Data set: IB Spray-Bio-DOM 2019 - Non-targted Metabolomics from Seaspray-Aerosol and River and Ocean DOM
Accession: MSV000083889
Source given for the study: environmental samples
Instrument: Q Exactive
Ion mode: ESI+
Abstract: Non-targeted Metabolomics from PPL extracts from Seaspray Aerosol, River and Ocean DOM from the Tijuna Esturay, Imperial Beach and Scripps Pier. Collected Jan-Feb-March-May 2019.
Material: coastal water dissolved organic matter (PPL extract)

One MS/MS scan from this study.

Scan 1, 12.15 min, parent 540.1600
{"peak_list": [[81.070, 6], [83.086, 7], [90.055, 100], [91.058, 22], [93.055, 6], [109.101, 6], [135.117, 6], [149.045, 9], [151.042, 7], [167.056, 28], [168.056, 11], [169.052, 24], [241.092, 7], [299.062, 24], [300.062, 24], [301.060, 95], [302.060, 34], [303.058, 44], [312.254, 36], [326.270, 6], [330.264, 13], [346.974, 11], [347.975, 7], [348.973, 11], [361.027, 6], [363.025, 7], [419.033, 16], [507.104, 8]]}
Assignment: Low-mass fragments fit 168.056 C10H6N3+, 149.045 C5H9O5+, 135.117 C10H15+, 109.101 C8H13+, 93.055 C3H9O3+, 90.055 C3H8NO2+, 83.086 C6H11+, 81.070 C6H9+. No confident formula. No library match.
